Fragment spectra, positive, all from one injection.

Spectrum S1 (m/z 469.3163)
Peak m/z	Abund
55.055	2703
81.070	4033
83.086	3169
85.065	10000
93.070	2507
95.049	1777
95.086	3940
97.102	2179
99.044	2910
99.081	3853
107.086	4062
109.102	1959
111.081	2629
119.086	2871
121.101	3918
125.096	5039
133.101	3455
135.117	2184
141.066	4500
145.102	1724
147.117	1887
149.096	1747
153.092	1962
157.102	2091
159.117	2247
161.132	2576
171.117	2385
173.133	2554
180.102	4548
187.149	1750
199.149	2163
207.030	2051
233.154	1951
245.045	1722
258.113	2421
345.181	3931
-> Best ion formula, uncertain: C26H45O7+. Retention 207 s.
Annotated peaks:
m/z 233.154 C15H21O2+
m/z 207.030 C10H7O5+
m/z 199.149 C15H19+
m/z 187.149 C14H19+
m/z 173.133 C13H17+
m/z 171.117 C13H15+
m/z 161.132 C12H17+
m/z 159.117 C12H15+
m/z 157.102 C12H13+
m/z 153.092 C9H13O2+
m/z 149.096 C10H13O+
m/z 147.117 C11H15+
m/z 145.102 C11H13+
m/z 135.117 C10H15+
m/z 133.101 C10H13+
m/z 125.096 C8H13O+
m/z 121.101 C9H13+
m/z 119.086 C9H11+
m/z 111.081 C7H11O+
m/z 109.102 C8H13+
m/z 107.086 C8H11+
m/z 99.081 C6H11O+
m/z 99.044 C5H7O2+
m/z 97.102 C7H13+
m/z 95.086 C7H11+
m/z 95.049 C6H7O+
m/z 93.070 C7H9+
m/z 85.065 C5H9O+
m/z 83.086 C6H11+
m/z 81.070 C6H9+
m/z 55.055 C4H7+

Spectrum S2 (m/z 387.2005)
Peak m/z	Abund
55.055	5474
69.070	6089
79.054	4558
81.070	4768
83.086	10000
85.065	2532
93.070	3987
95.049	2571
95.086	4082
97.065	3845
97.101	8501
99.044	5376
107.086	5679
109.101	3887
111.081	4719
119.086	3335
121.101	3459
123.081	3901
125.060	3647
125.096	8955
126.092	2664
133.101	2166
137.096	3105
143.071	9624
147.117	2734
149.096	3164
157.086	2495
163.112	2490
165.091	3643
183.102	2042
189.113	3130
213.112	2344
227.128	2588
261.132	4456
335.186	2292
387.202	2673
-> Fragments with one fitting formula: 163.112 C11H15O+, 157.086 C8H13O3+, 149.096 C10H13O+, 147.117 C11H15+, 143.071 C7H11O3+, 137.096 C9H13O+, 133.101 C10H13+, 126.092 C7H12NO+, 125.096 C8H13O+, 125.060 C7H9O2+, 123.081 C8H11O+, 121.101 C9H13+, 119.086 C9H11+, 111.081 C7H11O+, 109.101 C8H13+, 107.086 C8H11+, 99.044 C5H7O2+, 97.101 C7H13+, 97.065 C6H9O+, 95.086 C7H11+, 95.049 C6H7O+, 93.070 C7H9+, 85.065 C5H9O+, 83.086 C6H11+, 81.070 C6H9+, 79.054 C6H7+, 69.070 C5H9+, 55.055 C4H7+. Retention 221 s.

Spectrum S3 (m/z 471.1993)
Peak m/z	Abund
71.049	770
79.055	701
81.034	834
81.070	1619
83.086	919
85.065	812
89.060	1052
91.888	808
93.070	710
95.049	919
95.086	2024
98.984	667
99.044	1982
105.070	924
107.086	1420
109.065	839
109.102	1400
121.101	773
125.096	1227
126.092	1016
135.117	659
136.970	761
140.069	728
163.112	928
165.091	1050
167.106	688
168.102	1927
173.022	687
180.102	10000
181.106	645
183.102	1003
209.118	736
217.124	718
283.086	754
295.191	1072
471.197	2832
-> Best ion formula, uncertain: C21H36KO9+. Another ion of the same compound would help confirm this. Retention 244 s.
Annotated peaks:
m/z 471.197 C21H36KO9+ (precursor)
m/z 295.191 C17H27O4+
m/z 209.118 C12H17O3+
m/z 183.102 C10H15O3+
m/z 173.022 C5H10KO4+
m/z 167.106 C10H15O2+
m/z 165.091 C10H13O2+
m/z 163.112 C11H15O+
m/z 135.117 C10H15+
m/z 125.096 C8H13O+
m/z 121.101 C9H13+
m/z 109.102 C8H13+
m/z 109.065 C7H9O+
m/z 107.086 C8H11+
m/z 105.070 C8H9+
m/z 99.044 C5H7O2+
m/z 98.984 C2H4KO2+
m/z 95.086 C7H11+
m/z 95.049 C6H7O+
m/z 93.070 C7H9+
m/z 89.060 C4H9O2+
m/z 85.065 C5H9O+
m/z 83.086 C6H11+
m/z 81.070 C6H9+
m/z 81.034 C5H5O+
m/z 79.055 C6H7+
m/z 71.049 C4H7O+

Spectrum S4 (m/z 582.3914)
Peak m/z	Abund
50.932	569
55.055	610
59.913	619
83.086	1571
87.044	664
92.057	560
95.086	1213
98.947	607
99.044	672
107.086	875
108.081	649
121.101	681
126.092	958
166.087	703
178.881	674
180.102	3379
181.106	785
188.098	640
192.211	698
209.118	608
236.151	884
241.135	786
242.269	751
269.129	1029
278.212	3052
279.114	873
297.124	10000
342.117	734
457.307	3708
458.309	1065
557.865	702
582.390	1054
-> Fragments with one fitting formula: 166.087 C9H12NO2+, 126.092 C7H12NO+, 121.101 C9H13+, 108.081 C7H10N+, 107.086 C8H11+, 99.044 C5H7O2+, 95.086 C7H11+, 87.044 C4H7O2+, 83.086 C6H11+, 55.055 C4H7+. Retention 256 s.

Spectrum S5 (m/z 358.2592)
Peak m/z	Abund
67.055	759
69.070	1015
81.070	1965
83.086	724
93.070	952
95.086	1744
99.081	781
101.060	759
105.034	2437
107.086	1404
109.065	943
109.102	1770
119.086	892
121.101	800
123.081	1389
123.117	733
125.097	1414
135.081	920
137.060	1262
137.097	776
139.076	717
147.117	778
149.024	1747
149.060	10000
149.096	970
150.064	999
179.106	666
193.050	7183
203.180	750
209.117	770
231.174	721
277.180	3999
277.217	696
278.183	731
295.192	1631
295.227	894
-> Ion C19H36NO5+, likely [M+NH4]+ of C19H32O5; structure open. Retention 262 s.
Annotated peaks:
m/z 295.227 C18H31O3+
m/z 295.192 C17H27O4+
m/z 277.217 C18H29O2+
m/z 277.180 C17H25O3+
m/z 231.174 C16H23O+
m/z 179.106 C11H15O2+
m/z 149.096 C10H13O+
m/z 149.060 C9H9O2+
m/z 149.024 C8H5O3+
m/z 147.117 C11H15+
m/z 139.076 C8H11O2+
m/z 137.097 C9H13O+
m/z 137.060 C8H9O2+
m/z 135.081 C9H11O+
m/z 125.097 C8H13O+
m/z 123.117 C9H15+
m/z 123.081 C8H11O+
m/z 121.101 C9H13+
m/z 119.086 C9H11+
m/z 109.102 C8H13+
m/z 109.065 C7H9O+
m/z 107.086 C8H11+
m/z 105.034 C7H5O+
m/z 101.060 C5H9O2+
m/z 99.081 C6H11O+
m/z 95.086 C7H11+
m/z 93.070 C7H9+
m/z 83.086 C6H11+
m/z 81.070 C6H9+
m/z 69.070 C5H9+
m/z 67.055 C5H7+

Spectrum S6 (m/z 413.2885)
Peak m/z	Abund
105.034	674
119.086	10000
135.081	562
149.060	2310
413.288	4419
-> Fragments with one fitting formula: 135.081 C9H11O+, 119.086 C9H11+. Tentative formulas, best first: C23H41O6+, score 0.18. Retention 304 s.

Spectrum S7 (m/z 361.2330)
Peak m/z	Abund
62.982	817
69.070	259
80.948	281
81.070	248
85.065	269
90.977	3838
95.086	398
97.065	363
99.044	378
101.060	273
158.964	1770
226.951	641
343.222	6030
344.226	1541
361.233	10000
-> Neutral losses: H2O to 343.222. Fragments with one fitting formula: 99.044 C5H7O2+, 97.065 C6H9O+, 95.086 C7H11+. Retention 321 s.

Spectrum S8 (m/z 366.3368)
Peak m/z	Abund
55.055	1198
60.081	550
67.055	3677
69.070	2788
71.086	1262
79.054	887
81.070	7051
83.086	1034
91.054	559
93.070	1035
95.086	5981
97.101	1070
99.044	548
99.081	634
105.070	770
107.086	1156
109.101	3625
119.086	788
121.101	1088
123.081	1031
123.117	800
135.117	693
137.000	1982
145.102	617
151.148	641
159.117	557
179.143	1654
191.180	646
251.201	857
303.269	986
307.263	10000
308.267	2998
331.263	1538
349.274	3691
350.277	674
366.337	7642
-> A weak lead: FA 18:2 ester of choline, C23H44NO2, [M]+. Retention 322 s.
Annotated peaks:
m/z 366.337 C23H44NO2+ (precursor)
m/z 307.263 C20H35O2+
m/z 303.269 C21H35O+
m/z 251.201 C16H27O2+
m/z 191.180 C14H23+
m/z 179.143 C12H19O+
m/z 159.117 C12H15+
m/z 151.148 C11H19+
m/z 145.102 C11H13+
m/z 135.117 C10H15+
m/z 123.117 C9H15+
m/z 123.081 C8H11O+
m/z 121.101 C9H13+
m/z 119.086 C9H11+
m/z 109.101 C8H13+
m/z 107.086 C8H11+
m/z 105.070 C8H9+
m/z 99.081 C6H11O+
m/z 99.044 C5H7O2+
m/z 97.101 C7H13+
m/z 95.086 C7H11+
m/z 93.070 C7H9+
m/z 91.054 C7H7+
m/z 83.086 C6H11+
m/z 81.070 C6H9+
m/z 79.054 C6H7+
m/z 71.086 C5H11+
m/z 69.070 C5H9+
m/z 67.055 C5H7+
m/z 60.081 C3H10N+
m/z 55.055 C4H7+

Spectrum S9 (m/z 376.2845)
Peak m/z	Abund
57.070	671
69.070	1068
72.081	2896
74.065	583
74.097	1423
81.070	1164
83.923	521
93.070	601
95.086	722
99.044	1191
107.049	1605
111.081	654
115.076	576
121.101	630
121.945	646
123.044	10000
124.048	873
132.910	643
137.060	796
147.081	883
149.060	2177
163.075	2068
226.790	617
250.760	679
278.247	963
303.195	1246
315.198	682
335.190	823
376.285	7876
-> Ion C23H38NO3+, likely [M+H]+ of C23H37NO3; structure open. Retention 327 s.
Structure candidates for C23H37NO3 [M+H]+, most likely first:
CC(C)CNC(=O)C=CCCCCCCCCCCc1ccc(O)c(O)c1 (in silico) (0.14)
none of these (0.86)
Annotated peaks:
m/z 376.285 C23H38NO3+ (precursor)
m/z 303.195 C19H27O3+
m/z 278.247 C18H32NO+
m/z 163.075 C10H11O2+
m/z 149.060 C9H9O2+
m/z 147.081 C10H11O+
m/z 137.060 C8H9O2+
m/z 123.044 C7H7O2+
m/z 121.101 C9H13+
m/z 115.076 C6H11O2+
m/z 111.081 C7H11O+
m/z 107.049 C7H7O+
m/z 99.044 C5H7O2+
m/z 95.086 C7H11+
m/z 93.070 C7H9+
m/z 81.070 C6H9+
m/z 74.097 C4H12N+
m/z 72.081 C4H10N+
m/z 69.070 C5H9+
m/z 57.070 C4H9+

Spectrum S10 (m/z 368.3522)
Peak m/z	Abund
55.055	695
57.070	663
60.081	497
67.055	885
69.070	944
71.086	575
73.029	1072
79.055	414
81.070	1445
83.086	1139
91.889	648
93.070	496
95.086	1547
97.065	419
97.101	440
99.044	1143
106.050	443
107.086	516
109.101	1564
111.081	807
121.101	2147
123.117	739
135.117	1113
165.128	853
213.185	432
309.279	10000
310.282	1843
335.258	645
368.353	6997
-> Best ion formula, uncertain: C23H46NO2+. Retention 343 s.
Annotated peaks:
m/z 368.353 C23H46NO2+ (precursor)
m/z 309.279 C20H37O2+
m/z 213.185 C13H25O2+
m/z 165.128 C11H17O+
m/z 135.117 C10H15+
m/z 123.117 C9H15+
m/z 121.101 C9H13+
m/z 111.081 C7H11O+
m/z 109.101 C8H13+
m/z 107.086 C8H11+
m/z 99.044 C5H7O2+
m/z 97.101 C7H13+
m/z 97.065 C6H9O+
m/z 95.086 C7H11+
m/z 93.070 C7H9+
m/z 83.086 C6H11+
m/z 81.070 C6H9+
m/z 79.055 C6H7+
m/z 73.029 C3H5O2+
m/z 71.086 C5H11+
m/z 69.070 C5H9+
m/z 67.055 C5H7+
m/z 60.081 C3H10N+
m/z 57.070 C4H9+
m/z 55.055 C4H7+

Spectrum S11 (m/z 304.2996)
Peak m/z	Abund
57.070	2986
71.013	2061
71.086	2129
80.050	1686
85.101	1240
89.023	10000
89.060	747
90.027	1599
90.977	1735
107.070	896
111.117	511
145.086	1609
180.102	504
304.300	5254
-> Likely Cetylpyridinium, CCCCCCCCCCCCCCCC[n+]1ccccc1 or a close isomer (C21H38N, [M]+). Some main peaks are unassigned, so the spectrum may be mixed. Retention 367 s.

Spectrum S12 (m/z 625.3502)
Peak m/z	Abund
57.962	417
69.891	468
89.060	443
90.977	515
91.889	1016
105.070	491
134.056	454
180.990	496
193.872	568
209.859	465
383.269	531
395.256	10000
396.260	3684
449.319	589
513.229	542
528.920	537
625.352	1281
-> Ion C38H50NaO6+, likely [M+Na]+ of C38H50O6; structure open. Another ion of the same compound would help confirm this. Retention 401 s.
Annotated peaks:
m/z 625.352 C38H50NaO6+ (precursor)
m/z 395.256 C24H36NaO3+
m/z 105.070 C8H9+

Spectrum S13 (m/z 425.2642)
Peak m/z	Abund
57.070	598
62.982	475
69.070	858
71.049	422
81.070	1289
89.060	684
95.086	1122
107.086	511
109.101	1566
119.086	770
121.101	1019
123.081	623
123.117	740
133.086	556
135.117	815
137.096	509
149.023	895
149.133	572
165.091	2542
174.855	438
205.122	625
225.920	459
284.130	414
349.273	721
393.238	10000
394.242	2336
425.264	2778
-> Neutral losses: CH4O to 393.238. Fragments with one fitting formula: 149.133 C11H17+, 137.096 C9H13O+, 135.117 C10H15+, 133.086 C6H13O3+, 123.117 C9H15+, 123.081 C8H11O+, 121.101 C9H13+, 119.086 C9H11+, 109.101 C8H13+, 107.086 C8H11+, 95.086 C7H11+, 89.060 C4H9O2+, 81.070 C6H9+, 69.070 C5H9+, 57.070 C4H9+. Tentative formulas, best first: C22H37N2O6+, score 0.25. Retention 403 s.

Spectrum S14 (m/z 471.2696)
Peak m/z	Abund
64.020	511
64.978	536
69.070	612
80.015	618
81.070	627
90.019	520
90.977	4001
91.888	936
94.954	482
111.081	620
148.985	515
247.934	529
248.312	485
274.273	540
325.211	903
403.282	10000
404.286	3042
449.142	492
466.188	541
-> Fragments with one fitting formula: 111.081 C7H11O+, 81.070 C6H9+, 69.070 C5H9+. Retention 405 s.

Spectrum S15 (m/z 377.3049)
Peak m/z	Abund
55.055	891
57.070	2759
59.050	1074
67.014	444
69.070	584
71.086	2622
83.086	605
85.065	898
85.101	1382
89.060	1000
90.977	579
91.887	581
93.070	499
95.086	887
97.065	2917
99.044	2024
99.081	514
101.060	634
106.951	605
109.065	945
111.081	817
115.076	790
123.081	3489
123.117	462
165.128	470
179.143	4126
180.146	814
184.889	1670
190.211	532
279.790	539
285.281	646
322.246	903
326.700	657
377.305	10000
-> Best ion formula, uncertain: C24H41O3+. Retention 428 s.
Structure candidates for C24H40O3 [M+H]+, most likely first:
CCCCCc1oc(C=CCCCCCCCCCCC(=O)O)c(C)c1C (in silico) (0.12)
none of these (0.88)
Annotated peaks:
m/z 377.305 C24H41O3+ (precursor)
m/z 179.143 C12H19O+
m/z 165.128 C11H17O+
m/z 123.117 C9H15+
m/z 123.081 C8H11O+
m/z 115.076 C6H11O2+
m/z 111.081 C7H11O+
m/z 109.065 C7H9O+
m/z 101.060 C5H9O2+
m/z 99.081 C6H11O+
m/z 99.044 C5H7O2+
m/z 97.065 C6H9O+
m/z 95.086 C7H11+
m/z 93.070 C7H9+
m/z 85.101 C6H13+
m/z 85.065 C5H9O+
m/z 83.086 C6H11+
m/z 71.086 C5H11+
m/z 69.070 C5H9+
m/z 59.050 C3H7O+
m/z 57.070 C4H9+
m/z 55.055 C4H7+

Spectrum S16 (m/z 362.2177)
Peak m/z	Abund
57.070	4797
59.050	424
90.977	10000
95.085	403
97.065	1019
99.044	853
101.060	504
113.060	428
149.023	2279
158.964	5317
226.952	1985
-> Best ion formula, uncertain: C17H32NO7+. This spectrum alone may not be enough to confirm it. Some main peaks are unassigned, so the spectrum may be mixed. Retention 429 s.

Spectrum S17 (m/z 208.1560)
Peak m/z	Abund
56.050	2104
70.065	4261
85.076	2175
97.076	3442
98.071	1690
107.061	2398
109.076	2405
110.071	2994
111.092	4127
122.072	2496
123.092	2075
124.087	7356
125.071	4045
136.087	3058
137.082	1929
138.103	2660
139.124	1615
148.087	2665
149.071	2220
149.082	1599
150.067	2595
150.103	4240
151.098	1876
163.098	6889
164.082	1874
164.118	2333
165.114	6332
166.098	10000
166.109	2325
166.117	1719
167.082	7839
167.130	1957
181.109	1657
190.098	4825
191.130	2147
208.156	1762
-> Best ion formula, uncertain: C10H18N5+. Retention 492 s.
Annotated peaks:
m/z 208.156 C10H18N5+ (precursor)
m/z 191.130 C10H15N4+
m/z 167.130 C8H15N4+
m/z 166.109 C7H12N5+
m/z 165.114 C8H13N4+
m/z 164.118 C9H14N3+
m/z 163.098 C8H11N4+
m/z 151.098 C7H11N4+
m/z 150.103 C8H12N3+
m/z 149.082 C7H9N4+
m/z 148.087 C8H10N3+
m/z 139.124 C8H15N2+
m/z 138.103 C7H12N3+
m/z 137.082 C6H9N4+
m/z 136.087 C7H10N3+
m/z 124.087 C6H10N3+
m/z 123.092 C7H11N2+
m/z 122.072 C6H8N3+
m/z 111.092 C6H11N2+
m/z 110.071 C5H8N3+
m/z 109.076 C6H9N2+
m/z 107.061 C6H7N2+
m/z 98.071 C4H8N3+
m/z 97.076 C5H9N2+
m/z 85.076 C4H9N2+
m/z 70.065 C4H8N+
m/z 56.050 C3H6N+
